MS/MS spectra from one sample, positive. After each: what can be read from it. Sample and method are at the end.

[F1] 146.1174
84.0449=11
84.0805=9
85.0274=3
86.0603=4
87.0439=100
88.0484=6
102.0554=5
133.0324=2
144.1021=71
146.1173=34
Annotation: [M]+ of C7H16NO2; best candidate, uncertain: Acetylcholine, CC(=O)OCC[N+](C)(C)C. Estimated probability 0.55. Retention time: 15 s.
Assigned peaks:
  146.1173 C7H16NO2+ (precursor)
  102.0554 C4H8NO2+ (loss of C3H8)
  87.0439 C4H7O2+ (loss of C3H9N)
  86.0603 C4H8NO+ (loss of C3H8O)
  84.0805 C5H10N+ (loss of C2H6O2)
  84.0449 C4H6NO+ (loss of C3H10O)
Structure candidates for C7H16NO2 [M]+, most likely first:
  Acetylcholine, CC(=O)OCC[N+](C)(C)C, p=55%
  Deoxycarnitine, C[N+](C)(C)CCCC(=O)O, p=9%
  none of these, p=36%

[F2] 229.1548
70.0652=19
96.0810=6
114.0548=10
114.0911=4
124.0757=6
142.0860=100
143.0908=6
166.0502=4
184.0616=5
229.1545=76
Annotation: [M]+ of C11H21N2O3; best candidate, uncertain: Tmap, CC(C(=O)N1CCCC1C(=O)[O-])[N+](C)(C)C. Estimated probability 0.68. Retention time: 25 s.
Assigned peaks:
  229.1545 C11H21N2O3+ (precursor)
  142.0860 C7H12NO2+ (loss of C4H9NO)
  124.0757 C7H10NO+
  114.0911 C6H12NO+
  114.0548 C5H8NO2+
  96.0810 C6H10N+
  70.0652 C4H8N+
Structure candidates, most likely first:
  Tmap, CC(C(=O)N1CCCC1C(=O)[O-])[N+](C)(C)C as [M]+, p=68%
  C[N+](C)(C)CCC(=O)N1CCCC1C(=O)O as [M]+ (in silico), p=3%
  none of these, p=29%

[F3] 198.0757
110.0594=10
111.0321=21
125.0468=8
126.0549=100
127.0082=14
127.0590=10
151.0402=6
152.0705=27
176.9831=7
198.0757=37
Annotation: Tentative composition C9H12NO4+. Estimated probability 0.62. Retention time: 28 s.
Assigned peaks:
  198.0757 C9H12NO4+ (precursor)
  152.0705 C8H10NO2+ (loss of CH2O2)
  151.0402 C8H7O3+ (loss of CH5NO)
  126.0549 C6H8NO2+ (loss of C3H4O2)
  110.0594 C6H8NO+ (loss of C3H4O3)

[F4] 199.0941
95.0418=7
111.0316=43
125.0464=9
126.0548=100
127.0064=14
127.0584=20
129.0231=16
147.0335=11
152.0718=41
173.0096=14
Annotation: Tentative composition C6H11N6O2+. This ion alone may not settle the call. Retention time: 28 s.

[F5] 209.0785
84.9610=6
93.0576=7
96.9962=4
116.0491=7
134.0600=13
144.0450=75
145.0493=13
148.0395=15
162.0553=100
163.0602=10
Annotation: Unknown. Retention time: 55 s.

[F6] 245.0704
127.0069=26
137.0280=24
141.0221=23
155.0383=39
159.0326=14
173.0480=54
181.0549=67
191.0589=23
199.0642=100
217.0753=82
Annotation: Neutral losses: CO to 217.0753, CH2O2 to 199.0642, CH2O2 + H2O to 181.0549. Formula candidates: C8H13N4O3S+, score 0.10. Retention time: 71 s.

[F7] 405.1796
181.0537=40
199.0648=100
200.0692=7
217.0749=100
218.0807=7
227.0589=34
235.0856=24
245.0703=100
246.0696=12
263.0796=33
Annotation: Formula candidates: C19H25N4O6+, score 0.22. Retention time: 74 s.

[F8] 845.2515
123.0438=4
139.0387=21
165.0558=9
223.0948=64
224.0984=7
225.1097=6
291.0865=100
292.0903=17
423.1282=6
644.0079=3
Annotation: Tentative composition C40H45O20+. Estimated probability 0.83. Retention time: 132 s.
Assigned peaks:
  291.0865 C15H15O6+
  165.0558 C9H9O3+
  139.0387 C7H7O3+
  123.0438 C7H7O2+
Structure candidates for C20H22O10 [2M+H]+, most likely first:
  Oc1ccc(C2Oc3cc(OC4OCC(O)C(O)C4O)cc(O)c3CC2O)cc1O, p=30%
  OCC1OC(Oc2cc(O)c3c(c2)OC(c2ccc(O)c(O)c2)C(O)C3)C(O)C1O, p=13%
  none of these, p=57%

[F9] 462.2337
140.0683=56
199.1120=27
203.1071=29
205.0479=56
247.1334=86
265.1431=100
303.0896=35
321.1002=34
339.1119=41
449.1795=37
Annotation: Tentative composition C21H36NO10+. Estimated probability 0.68. Retention time: 167 s.
Assigned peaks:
  265.1431 C15H21O4+
  247.1334 C15H19O3+
  203.1071 C13H15O2+
  199.1120 C14H15O+

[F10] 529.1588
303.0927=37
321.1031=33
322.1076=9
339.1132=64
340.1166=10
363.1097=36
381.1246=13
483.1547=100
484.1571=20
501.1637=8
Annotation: Neutral losses: CH2O2 to 483.1547. Formula candidates: C23H29O14+, score 0.72. If right, neutral C23H28O14, [M+H]+. Assuming C23H29O14+: peaks explained: 501.1637 C22H29O13+, 483.1547 C22H27O12+, 363.1097 C18H19O8+, 339.1132 C16H19O8+, 321.1031 C9H21O12+, 303.0927 C9H19O11+. Retention time: 167 s.

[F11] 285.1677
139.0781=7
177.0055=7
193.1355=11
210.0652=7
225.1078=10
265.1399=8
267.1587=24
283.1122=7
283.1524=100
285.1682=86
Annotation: Neutral losses: H2O to 267.1587. Formula candidates: C10H25N2O7+, score 0.75. If right, neutral C10H24N2O7, [M+H]+. Assuming C10H25N2O7+: fragments: 267.1587 C10H23N2O6+, 225.1078 C7H17N2O6+, 139.0781 C8H11O2+. Retention time: 169 s.

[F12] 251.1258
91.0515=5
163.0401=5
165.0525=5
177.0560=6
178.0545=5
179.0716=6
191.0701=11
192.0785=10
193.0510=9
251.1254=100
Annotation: Tentative composition C12H20NaO4+. This scan alone may not settle the call. Estimated probability 0.67. Retention time: 189 s.
Assigned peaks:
  251.1254 C12H20NaO4+ (precursor)
  191.0701 C9H12NaO3+ (loss of C3H8O)
  165.0525 C7H10NaO3+ (loss of C5H10O)

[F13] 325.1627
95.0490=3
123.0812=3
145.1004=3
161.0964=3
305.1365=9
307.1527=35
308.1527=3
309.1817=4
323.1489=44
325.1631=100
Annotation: Neutral losses: H2O to 307.1527. Formula candidates: C12H25N2O8+, score 0.72. If right, neutral C12H24N2O8, [M+H]+. Assuming C12H25N2O8+: fragments: 307.1527 C12H23N2O7+, 161.0964 C11H13O+, 145.1004 C11H13+, 123.0812 C8H11O+, 95.0490 C6H7O+. Retention time: 199 s.

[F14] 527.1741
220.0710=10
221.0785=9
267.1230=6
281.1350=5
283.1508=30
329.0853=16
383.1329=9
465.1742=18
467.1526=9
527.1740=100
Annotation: C22H32NaO13+; most likely C22H32O13 as [M+Na]+. No structure assigned. Estimated probability 0.75. Retention time: 204 s.
Assigned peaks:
  527.1740 C22H32NaO13+ (precursor)
  467.1526 C20H28NaO11+ (loss of C2H4O2)
  465.1742 C21H30NaO10+ (loss of CH2O3)
  221.0785 C10H14NaO4+
Structure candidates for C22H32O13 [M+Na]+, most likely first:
  COc1cc(CC(O)CO)ccc1OC1OC(COC(=O)CC(C)(O)CC(=O)O)C(O)C(O)C1O (in silico), p=10%
  none of these, p=90%

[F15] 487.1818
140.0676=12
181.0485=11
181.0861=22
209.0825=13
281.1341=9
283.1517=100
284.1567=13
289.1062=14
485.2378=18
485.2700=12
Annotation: Tentative composition C20H32NaO12+. This ion alone may not settle the call. Estimated probability 0.87. Retention time: 204 s.
Assigned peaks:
  289.1062 C14H18NaO5+
  283.1517 C13H24NaO5+
  209.0825 C11H13O4+
  181.0485 C7H10NaO4+

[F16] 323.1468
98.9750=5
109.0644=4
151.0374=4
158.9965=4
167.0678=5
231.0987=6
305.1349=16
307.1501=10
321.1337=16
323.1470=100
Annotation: Tentative composition C15H24NaO6+. This scan alone may not settle the call. Estimated probability 0.62. Retention time: 207 s.
Assigned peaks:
  323.1470 C15H24NaO6+ (precursor)
  305.1349 C15H22NaO5+ (loss of H2O)
  231.0987 C12H16NaO3+ (loss of C3H8O3)
  167.0678 C7H12NaO3+
  151.0374 C6H8NaO3+

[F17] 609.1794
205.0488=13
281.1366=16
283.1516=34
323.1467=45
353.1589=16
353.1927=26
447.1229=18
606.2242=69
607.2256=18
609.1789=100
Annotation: Ion formula C26H34NaO15+; adduct and structure open. Likely class: Tannins. This scan alone may not settle the call. Estimated probability 0.96. Retention time: 208 s.

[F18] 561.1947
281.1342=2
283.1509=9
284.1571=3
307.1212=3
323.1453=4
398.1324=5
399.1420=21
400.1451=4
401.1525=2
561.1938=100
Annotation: Tentative composition C26H34NaO12+. This scan alone may not settle the call. Estimated probability 0.86. Retention time: 208 s.
Assigned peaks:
  561.1938 C26H34NaO12+ (precursor)
  399.1420 C20H24NaO7+
  307.1212 C16H19O6+

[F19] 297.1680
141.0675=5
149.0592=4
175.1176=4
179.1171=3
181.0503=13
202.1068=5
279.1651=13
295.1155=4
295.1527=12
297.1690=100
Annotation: Not annotated. Retention time: 210 s.

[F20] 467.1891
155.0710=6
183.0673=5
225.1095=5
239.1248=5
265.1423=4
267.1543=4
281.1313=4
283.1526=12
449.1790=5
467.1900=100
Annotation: [M+Na]+ of C21H32O10; a weak lead is dihydrophaseic acid 4-O-glucoside, CC(C=CC1(O)C2(C)COC1(C)CC(OC1OC(CO)C(O)C(O)C1O)C2)=CC(=O)O or something close to it. This ion alone may not settle the call. Estimated probability 0.62. Retention time: 210 s.
Assigned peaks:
  467.1900 C21H32NaO10+ (precursor)
  449.1790 C21H30NaO9+ (loss of H2O)
  239.1248 C11H20NaO4+
  225.1095 C10H18NaO4+
  183.0673 C9H11O4+
  155.0710 C8H11O3+

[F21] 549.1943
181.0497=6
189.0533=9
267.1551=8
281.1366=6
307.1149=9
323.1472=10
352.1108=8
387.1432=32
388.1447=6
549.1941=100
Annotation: Tentative composition C25H34NaO12+. This scan alone may not settle the call. Estimated probability 0.85. Retention time: 210 s.
Assigned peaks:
  549.1941 C25H34NaO12+ (precursor)
  387.1432 C19H24NaO7+
  323.1472 C15H24NaO6+
  307.1149 C14H20NaO6+
  189.0533 C9H10NaO3+

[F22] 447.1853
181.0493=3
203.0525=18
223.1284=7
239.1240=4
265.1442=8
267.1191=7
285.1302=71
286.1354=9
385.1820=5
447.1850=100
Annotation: C18H32NaO11+; most likely C18H32O11 as [M+Na]+. No structure assigned. This scan alone may not settle the call. Estimated probability 0.82. Retention time: 212 s.
Assigned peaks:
  447.1850 C18H32NaO11+ (precursor)
  385.1820 C17H30NaO8+ (loss of CH2O3)
  285.1302 C12H22NaO6+
  267.1191 C12H20NaO5+

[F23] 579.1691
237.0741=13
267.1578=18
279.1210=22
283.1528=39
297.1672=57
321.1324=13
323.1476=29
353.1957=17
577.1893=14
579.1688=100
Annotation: Ion formula C25H32NaO14+; adduct and structure open. This scan alone may not settle the call. Estimated probability 0.93. Retention time: 212 s.

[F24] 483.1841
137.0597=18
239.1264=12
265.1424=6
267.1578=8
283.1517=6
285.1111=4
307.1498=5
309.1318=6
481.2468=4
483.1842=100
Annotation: Neutral losses: C6H8O6 to 307.1498. Formula candidates: C18H31N2O13+, score 0.16. Retention time: 213 s.

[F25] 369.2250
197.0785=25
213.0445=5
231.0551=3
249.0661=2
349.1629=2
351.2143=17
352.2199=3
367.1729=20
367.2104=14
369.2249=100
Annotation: C18H34NaO6+; most likely C18H34O6 as [M+Na]+. No structure assigned. Retention time: 215 s.

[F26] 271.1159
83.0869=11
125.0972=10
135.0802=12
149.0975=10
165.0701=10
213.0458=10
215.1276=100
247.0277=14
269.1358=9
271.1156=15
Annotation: Tentative composition C17H19OS+. This spectrum alone may not be enough to confirm it. Some main peaks are unassigned, so the spectrum may be mixed. Retention time: 216 s.

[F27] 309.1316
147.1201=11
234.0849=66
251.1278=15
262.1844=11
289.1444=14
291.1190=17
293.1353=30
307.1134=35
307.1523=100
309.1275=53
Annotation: Neutral losses: H2O to 291.1190. Retention time: 219 s.

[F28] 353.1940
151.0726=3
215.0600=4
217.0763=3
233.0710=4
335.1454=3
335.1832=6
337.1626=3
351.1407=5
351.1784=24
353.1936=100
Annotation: Tentative composition C17H30NaO6+. This scan alone may not settle the call. Retention time: 219 s.

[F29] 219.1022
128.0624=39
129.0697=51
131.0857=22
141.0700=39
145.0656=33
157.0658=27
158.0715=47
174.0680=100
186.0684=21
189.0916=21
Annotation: Ion formula C13H15O3+; adduct and structure open. This scan alone may not settle the call. Estimated probability 0.98. Retention time: 225 s.
Assigned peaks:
  189.0916 C12H13O2+ (loss of CH2O)
  157.0658 C11H9O+ (loss of C2H6O2)
  145.0656 C10H9O+ (loss of C3H6O2)
  141.0700 C11H9+ (loss of C2H6O3)
  131.0857 C10H11+ (loss of C3H4O3)
  129.0697 C10H9+ (loss of C3H6O3)
Structure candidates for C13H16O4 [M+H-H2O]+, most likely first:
  COc1cc(C2OCC3COCC32)ccc1O, p=21%
  COc1ccc(C2OCC3COCC32)cc1O, p=8%
  COc1cc(C23COCC2COC3)ccc1O, p=3%
  none of these, p=68%

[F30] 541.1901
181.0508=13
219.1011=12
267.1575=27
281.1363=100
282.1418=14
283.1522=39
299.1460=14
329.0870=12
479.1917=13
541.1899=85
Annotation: Tentative composition C23H34NaO13+. This scan alone may not settle the call. Estimated probability 0.88. Retention time: 225 s.
Assigned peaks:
  541.1899 C23H34NaO13+ (precursor)
  479.1917 C22H32NaO10+ (loss of CH2O3)
  267.1575 C13H24NaO4+
  181.0508 C9H9O4+

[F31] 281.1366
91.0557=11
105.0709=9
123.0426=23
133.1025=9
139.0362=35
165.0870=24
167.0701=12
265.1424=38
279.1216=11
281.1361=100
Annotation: Low-mass fragments fit 133.1025 C10H13+. Retention time: 226 s.

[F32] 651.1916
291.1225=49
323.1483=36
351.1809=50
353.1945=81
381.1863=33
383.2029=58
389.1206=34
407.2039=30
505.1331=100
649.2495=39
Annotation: C28H36NaO16+; most likely C28H36O16 as [M+Na]+. No structure assigned. This scan alone may not settle the call. Estimated probability 0.89. Retention time: 227 s.
Assigned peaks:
  505.1331 C22H26NaO12+
  389.1206 C18H22NaO8+
Structure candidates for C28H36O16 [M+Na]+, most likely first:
  COc1cc(OC2OC(COC(=O)c3cc(OC)c(OC4OC(C)C(O)C(O)C4O)c(OC)c3)C(O)C(O)C2O)ccc1O, p=7%
  COc1cc(OC2OC(COC(=O)c3cc(OC)c(O)c(OC)c3)C(O)C(O)C2O)ccc1OC1OC(C)C(O)C(O)C1O (in silico), p=4%
  COc1cc(O)ccc1OC1OC(COC(=O)c2cc(OC)c(OC3OC(C)C(O)C(O)C3O)c(OC)c2)C(O)C(O)C1O (in silico), p=3%
  none of these, p=86%

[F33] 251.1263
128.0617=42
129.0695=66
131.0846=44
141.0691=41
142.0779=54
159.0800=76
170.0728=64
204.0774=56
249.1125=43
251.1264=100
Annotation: Formula candidates: C14H19O4+, score 0.19. Retention time: 230 s.

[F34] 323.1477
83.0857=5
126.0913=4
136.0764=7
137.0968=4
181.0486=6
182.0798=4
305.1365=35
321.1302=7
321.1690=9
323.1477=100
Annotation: Tentative composition C15H24NaO6+. This scan alone may not settle the call. Estimated probability 0.85. Retention time: 230 s.
Assigned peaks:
  323.1477 C15H24NaO6+ (precursor)
  305.1365 C15H22NaO5+ (loss of H2O)
  137.0968 C9H13O+
  83.0857 C6H11+

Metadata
Species: Homo sapiens
Acquired on: maXis
Preparation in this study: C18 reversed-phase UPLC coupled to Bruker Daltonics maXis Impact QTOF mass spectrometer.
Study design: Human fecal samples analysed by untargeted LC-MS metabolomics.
Sample: method: C18 reversed-phase UPLC, Bruker maXis Impact QTOF; material: feces
Dataset: ONR - Human- QTOF
Tags: human, fecal
